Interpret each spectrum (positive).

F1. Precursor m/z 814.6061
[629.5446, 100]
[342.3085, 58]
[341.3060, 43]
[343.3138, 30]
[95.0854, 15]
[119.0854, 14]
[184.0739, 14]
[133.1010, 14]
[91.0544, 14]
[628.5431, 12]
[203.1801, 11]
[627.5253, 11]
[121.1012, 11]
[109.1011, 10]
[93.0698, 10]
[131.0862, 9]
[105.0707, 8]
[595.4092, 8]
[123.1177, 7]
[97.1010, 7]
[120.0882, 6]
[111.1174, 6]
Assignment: Fragments with one fitting formula: 133.1010 C10H13+, 131.0862 C10H11+, 123.1177 C9H15+, 121.1012 C9H13+, 119.0854 C9H11+, 111.1174 C8H15+, 109.1011 C8H13+, 105.0707 C8H9+, 97.1010 C7H13+, 95.0854 C7H11+, 93.0698 C7H9+, 91.0544 C7H7+. Retention 18.1 min.

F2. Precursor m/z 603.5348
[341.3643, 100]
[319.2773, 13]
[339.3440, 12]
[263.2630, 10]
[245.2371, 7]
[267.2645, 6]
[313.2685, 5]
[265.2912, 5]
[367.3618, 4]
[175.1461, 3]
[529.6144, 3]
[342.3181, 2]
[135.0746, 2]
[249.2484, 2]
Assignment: Tentative composition C39H71O4+. Retention 18.1 min.

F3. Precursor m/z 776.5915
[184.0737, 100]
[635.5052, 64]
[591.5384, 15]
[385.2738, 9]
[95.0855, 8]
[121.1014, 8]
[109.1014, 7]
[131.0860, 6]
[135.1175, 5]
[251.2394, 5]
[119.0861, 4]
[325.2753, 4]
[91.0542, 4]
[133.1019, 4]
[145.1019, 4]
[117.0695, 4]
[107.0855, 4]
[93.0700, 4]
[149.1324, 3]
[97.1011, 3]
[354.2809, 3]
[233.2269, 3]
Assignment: Fragments with one fitting formula: 135.1175 C10H15+, 131.0860 C10H11+, 121.1014 C9H13+, 109.1014 C8H13+, 95.0855 C7H11+. Retention 18.3 min.

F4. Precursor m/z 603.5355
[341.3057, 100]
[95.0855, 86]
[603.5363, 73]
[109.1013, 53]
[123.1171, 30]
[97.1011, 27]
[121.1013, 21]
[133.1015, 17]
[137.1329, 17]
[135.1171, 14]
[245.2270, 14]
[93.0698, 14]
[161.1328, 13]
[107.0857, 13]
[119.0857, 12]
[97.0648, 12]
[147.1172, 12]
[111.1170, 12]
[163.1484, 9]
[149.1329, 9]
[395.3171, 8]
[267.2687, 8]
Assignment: Ion C39H71O4+, likely [M+H-H2O]+ of C39H72O5; structure open. Estimated probability 0.89. Retention 18.4 min.
Peak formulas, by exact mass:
- 603.5363 precursor
- 395.3171 C24H43O4+
- 341.3057 C21H41O3+
- 267.2687 C18H35O+
- 245.2270 C18H29+
- 163.1484 C12H19+
- 161.1328 C12H17+
- 149.1329 C11H17+
- 147.1172 C11H15+
- 137.1329 C10H17+
- 135.1171 C10H15+
- 133.1015 C10H13+
- 123.1171 C9H15+
- 121.1013 C9H13+
- 119.0857 C9H11+
- 111.1170 C8H15+
- 109.1013 C8H13+
- 107.0857 C8H11+
- 97.1011 C7H13+
- 97.0648 C6H9O+
- 95.0855 C7H11+
- 93.0698 C7H9+

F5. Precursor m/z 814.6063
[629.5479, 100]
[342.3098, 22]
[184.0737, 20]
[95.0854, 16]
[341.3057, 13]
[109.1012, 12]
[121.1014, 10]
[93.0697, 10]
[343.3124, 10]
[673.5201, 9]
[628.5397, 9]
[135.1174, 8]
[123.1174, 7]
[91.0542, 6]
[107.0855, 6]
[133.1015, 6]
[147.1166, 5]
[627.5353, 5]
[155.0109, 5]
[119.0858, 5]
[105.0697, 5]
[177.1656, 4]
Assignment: Fragments with one fitting formula: 147.1166 C11H15+, 135.1174 C10H15+, 133.1015 C10H13+, 123.1174 C9H15+, 121.1014 C9H13+, 109.1012 C8H13+, 107.0855 C8H11+, 95.0854 C7H11+, 93.0697 C7H9+, 91.0542 C7H7+. Retention 18.4 min.

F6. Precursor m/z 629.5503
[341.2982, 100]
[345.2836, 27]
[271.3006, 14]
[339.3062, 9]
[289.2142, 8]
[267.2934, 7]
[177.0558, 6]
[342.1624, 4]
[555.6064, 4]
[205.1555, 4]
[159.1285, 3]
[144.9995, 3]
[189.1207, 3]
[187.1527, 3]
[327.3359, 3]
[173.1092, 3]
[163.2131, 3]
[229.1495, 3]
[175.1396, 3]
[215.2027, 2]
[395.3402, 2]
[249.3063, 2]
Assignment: Tentative composition C41H73O4+. Much of the strong signal is not assigned to this ion. Retention 18.6 min.

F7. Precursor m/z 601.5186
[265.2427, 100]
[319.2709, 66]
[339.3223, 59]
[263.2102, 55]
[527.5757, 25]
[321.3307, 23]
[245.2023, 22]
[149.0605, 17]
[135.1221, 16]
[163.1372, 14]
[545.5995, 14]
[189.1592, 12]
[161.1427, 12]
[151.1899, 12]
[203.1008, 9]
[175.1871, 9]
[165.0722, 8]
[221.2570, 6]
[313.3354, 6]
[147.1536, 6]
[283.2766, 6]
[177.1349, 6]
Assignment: Tentative composition C39H69O4+. A better scan would help confirm this. Much of the strong signal is not assigned to this ion. Retention 20.2 min.

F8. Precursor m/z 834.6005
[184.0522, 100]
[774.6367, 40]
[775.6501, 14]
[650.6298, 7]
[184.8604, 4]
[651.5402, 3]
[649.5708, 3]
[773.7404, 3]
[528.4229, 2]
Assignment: A weak lead: PC 40:6, C48H84NO8P, [M+H]+. A better scan would help confirm this. Estimated probability 0.68. Retention 20.3 min.

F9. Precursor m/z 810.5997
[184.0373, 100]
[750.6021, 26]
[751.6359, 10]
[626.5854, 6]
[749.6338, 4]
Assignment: Ion C46H85NO8P+, likely [M+H]+ of C46H84NO8P; structure open. Estimated probability 0.82. Retention 21.3 min.
Peak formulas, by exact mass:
- 184.0373 C4H11NO5P+

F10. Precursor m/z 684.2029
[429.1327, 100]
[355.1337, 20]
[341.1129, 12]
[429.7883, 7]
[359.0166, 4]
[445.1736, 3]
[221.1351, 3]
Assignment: Reads as siloxane background ion. A better scan would help confirm this. Estimated probability 0.93. Retention 22.0 min.

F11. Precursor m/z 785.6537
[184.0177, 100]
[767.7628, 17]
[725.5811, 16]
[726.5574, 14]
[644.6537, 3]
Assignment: Tentative composition C45H90N2O6P+. A better scan would help confirm this. Retention 22.4 min.

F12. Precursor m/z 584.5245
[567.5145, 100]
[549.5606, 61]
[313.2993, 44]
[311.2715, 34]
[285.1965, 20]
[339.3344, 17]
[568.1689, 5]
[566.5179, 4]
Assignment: Tentative composition C35H70NO5+. Much of the strong signal is not assigned to this ion. Retention 22.4 min.

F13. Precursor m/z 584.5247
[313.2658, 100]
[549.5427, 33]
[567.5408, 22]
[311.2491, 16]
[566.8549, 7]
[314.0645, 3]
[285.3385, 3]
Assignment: Tentative composition C35H70NO5+. A better scan would help confirm this. Much of the strong signal is not assigned to this ion. Retention 22.6 min.

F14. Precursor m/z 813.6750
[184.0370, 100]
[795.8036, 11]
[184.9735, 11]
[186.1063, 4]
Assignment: Tentative composition C45H93N2NaO6P+. The selected precursor is its M+2 isotope peak. Estimated probability 0.61. Retention 22.7 min.

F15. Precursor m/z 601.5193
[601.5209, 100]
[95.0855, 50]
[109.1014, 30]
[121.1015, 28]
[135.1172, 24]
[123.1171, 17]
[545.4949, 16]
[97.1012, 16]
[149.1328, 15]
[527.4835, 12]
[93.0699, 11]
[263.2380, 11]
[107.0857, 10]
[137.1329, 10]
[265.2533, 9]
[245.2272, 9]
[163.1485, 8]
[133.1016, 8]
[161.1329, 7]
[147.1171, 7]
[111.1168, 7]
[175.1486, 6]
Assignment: Tentative composition C39H69O4+. Estimated probability 0.85. Retention 22.8 min.
Peak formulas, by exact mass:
- 601.5209 precursor
- 545.4949 C36H65O3+ loss of C3H4O
- 527.4835 C36H63O2+ loss of C3H6O2
- 265.2533 C18H33O+
- 263.2380 C18H31O+
- 245.2272 C18H29+
- 175.1486 C13H19+
- 163.1485 C12H19+
- 161.1329 C12H17+
- 149.1328 C11H17+
- 147.1171 C11H15+
- 137.1329 C10H17+
- 135.1172 C10H15+
- 133.1016 C10H13+
- 123.1171 C9H15+
- 121.1015 C9H13+
- 111.1168 C8H15+
- 109.1014 C8H13+
- 107.0857 C8H11+
- 97.1012 C7H13+
- 95.0855 C7H11+
- 93.0699 C7H9+

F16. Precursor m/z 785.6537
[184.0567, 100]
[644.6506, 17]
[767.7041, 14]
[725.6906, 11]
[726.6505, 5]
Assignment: The ion is C45H90N2O6P+. A better scan would help confirm this. Much of the strong signal is not assigned to this ion. Retention 22.9 min.

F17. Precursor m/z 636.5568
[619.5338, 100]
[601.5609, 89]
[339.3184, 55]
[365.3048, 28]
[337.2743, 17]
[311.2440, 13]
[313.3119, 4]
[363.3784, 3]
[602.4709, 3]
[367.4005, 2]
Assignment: Ion C39H74NO5+, likely [M+NH4]+ of C39H70O5; structure open. Retention 23.0 min.

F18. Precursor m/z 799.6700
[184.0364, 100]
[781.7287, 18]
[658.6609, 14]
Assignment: Likely the lipid PE-Cer 44:1;O3 (C46H93N2O7P, [M+H-H2O]+). Estimated probability 0.74. Retention 23.1 min.
Peak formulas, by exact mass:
- 184.0364 C4H11NO5P+

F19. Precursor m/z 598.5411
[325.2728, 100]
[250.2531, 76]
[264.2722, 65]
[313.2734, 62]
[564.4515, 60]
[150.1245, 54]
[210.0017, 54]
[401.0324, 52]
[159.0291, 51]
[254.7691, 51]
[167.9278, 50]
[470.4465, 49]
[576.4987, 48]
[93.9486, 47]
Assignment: The ion is C36H72NO5+. Retention 23.1 min.

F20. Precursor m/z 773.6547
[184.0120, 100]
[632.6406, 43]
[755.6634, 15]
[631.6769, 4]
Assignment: Tentative composition C44H90N2O6P+. A better scan would help confirm this. Retention 23.2 min.

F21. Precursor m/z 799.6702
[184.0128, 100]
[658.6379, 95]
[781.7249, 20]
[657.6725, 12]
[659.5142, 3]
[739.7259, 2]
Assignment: Likely the lipid PE-Cer 44:2;O2 (C46H91N2O6P, [M+H]+). A better scan would help confirm this. Estimated probability 0.77. Retention 23.2 min.

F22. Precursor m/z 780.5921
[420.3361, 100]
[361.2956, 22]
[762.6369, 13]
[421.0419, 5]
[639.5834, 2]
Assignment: The ion is C45H83NO7P+. Likely class: Glycerophospholipids. A better scan would help confirm this. Estimated probability 0.96. Retention 23.4 min.

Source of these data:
Source: Homo sapiens
MS platform: LTQ Orbitrap Velos
Material: cultured cells (lipid extract)
Treatment: vehicle (DMSO)
Time: 72 h
Method: positive ion mode lipidomics, LC-MS/MS
Strain: Huh7 cell line
Data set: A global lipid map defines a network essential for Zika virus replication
